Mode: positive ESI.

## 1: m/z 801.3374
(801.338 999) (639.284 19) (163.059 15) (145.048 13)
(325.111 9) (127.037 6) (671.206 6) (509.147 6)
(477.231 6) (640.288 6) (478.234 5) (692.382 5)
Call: Ion formula probably C32H58NaO21+. Observed at 4.3 min.
Possible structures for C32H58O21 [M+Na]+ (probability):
  CCCCCCCCOC1OC(C(O)CO)C(O)C1OC1OC(C(O)CO)C(O)C1OC1OC(C(O)CO)C(O)C1OC1OC(C(O)CO)C(O)C1O 20%
  CCCCCCCCOC1OC(COC2OC(COC3OC(COC4OC(CO)C(O)C(O)C4O)C(O)C(O)C3O)C(O)C(O)C2O)C(O)C(O)C1O 5%
  other 75%
Peaks:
  127.037: C4H8NaO3+
  163.059: C6H11O5+
  325.111: C12H21O10+
  509.147: C18H30NaO15+
  801.338: C32H58NaO21+ precursor

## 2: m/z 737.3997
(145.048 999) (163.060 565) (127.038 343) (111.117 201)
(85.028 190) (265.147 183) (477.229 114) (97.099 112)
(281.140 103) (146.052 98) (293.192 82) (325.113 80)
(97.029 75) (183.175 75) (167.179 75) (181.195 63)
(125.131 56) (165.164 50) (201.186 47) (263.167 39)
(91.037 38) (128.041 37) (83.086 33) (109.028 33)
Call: Low-mass fragments fit 167.179 C12H23+, 97.029 C5H5O2+, 85.028 C4H5O2+. Observed at 4.6 min.

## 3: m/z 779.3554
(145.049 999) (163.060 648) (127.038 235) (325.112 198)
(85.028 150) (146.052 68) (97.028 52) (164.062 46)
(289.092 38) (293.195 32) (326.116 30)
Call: Tentatively CCCCCCCCOC1OC(COC2OC(COC3OC(COC4OC(CO)C(O)C(O)C4O)C(O)C(O)C3O)C(O)C(O)C2O)C(O)C(O)C1O or a related isomer (C32H58O21, [M+H]+). Observed at 4.2 min.
Peaks:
  85.028: C4H5O2+
  97.028: C5H5O2+
  127.038: C6H7O3+
  145.049: C6H9O4+
  163.060: C6H11O5+
  325.112: C12H21O10+

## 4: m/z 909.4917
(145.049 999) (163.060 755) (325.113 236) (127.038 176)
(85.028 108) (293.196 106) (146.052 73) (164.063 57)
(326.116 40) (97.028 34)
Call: Likely formula C20H38O11 ([2M+H]+, ion C40H77O22+). Likely class: Fatty Acyls. Another ion of the same compound would help confirm this. Observed at 4.4 min.
Peaks:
  85.028: C4H5O2+
  127.038: C6H7O3+
  145.049: C6H9O4+
  163.060: C6H11O5+
  293.196: C14H29O6+
  325.113: C12H21O10+

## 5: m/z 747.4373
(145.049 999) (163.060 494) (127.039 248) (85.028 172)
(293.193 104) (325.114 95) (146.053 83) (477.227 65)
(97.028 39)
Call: Low-mass fragments fit 127.039 C6H7O3+, 85.028 C4H5O2+. Observed at 4.5 min.

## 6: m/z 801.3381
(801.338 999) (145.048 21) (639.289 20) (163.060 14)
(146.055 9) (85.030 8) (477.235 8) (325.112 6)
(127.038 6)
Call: Tentatively CCCCCCCCOC1OC(COC2OC(COC3OC(COC4OC(CO)C(O)C(O)C4O)C(O)C(O)C3O)C(O)C(O)C2O)C(O)C(O)C1O or a related isomer (C32H58O21, [M+Na]+). Another ion of the same compound would help confirm this. Observed at 4.2 min.
Peaks:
  127.038: C6H7O3+
  145.048: C6H9O4+
  163.060: C6H11O5+
  325.112: C12H21O10+
  801.338: C32H58NaO21+ precursor

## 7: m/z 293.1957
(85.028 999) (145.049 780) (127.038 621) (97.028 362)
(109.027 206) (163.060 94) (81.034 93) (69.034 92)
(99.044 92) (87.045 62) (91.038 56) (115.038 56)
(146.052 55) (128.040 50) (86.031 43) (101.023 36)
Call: Tentatively Octyl beta-D-glucopyranoside, CCCCCCCCOC1OC(CO)C(O)C(O)C1O or a related isomer (C14H28O6, [M+H]+). Likely class: Fatty Acyls. Observed at 4.6 min.
Peaks:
  69.034: C4H5O+
  81.034: C5H5O+
  85.028: C4H5O2+
  87.045: C4H7O2+
  91.038: C3H7O3+
  97.028: C5H5O2+ (loss of C9H24O4)
  99.044: C5H7O2+ (loss of C9H22O4)
  109.027: C6H5O2+ (loss of C8H24O4)
  115.038: C5H7O3+ (loss of C9H22O3)
  127.038: C6H7O3+ (loss of C8H22O3)
  145.049: C6H9O4+ (loss of C8H20O2)
  163.060: C6H11O5+ (loss of C8H18O)

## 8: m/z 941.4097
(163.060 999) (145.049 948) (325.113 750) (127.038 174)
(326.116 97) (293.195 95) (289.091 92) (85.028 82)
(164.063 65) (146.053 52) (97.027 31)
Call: Tentatively CCCCCCCCOC1OC(CO)C(O)C(O)C1OC1OC(CO)C(O)C(OC2OC(CO)C(O)C(OC3OC(CO)C(O)C(OC4OC(CO)C(O)C(O)C4O)C3O)C2O)C1O or a related isomer (C38H68O26, [M+H]+). Likely class: Fatty Acyls. Observed at 4.2 min.
Peaks:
  85.028: C4H5O2+
  127.038: C6H7O3+
  145.049: C6H9O4+
  163.060: C6H11O5+
  289.091: C12H17O8+
  293.195: C14H29O6+
  325.113: C12H21O10+

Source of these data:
Source given for the study: food metagenome
Mass spectrometer: maXis
Study design: Untargeted LC-MS/MS metabolomics of non-fermented liquid foods and beverages such as sauces, juices, milks and sodas, from the Global FoodOmics project. Samples are ethanol extracts of diverse food items, with blanks and a standard mix as controls.
Run details: extract: ethanol; method: C18 RP-UHPLC, positive mode, maXis Impact
Data set: GFOP - Food - Plate8 normalLQ
Tags: Global FoodOmics, GFOP, food, beverage, liquid, metabolome
Accession: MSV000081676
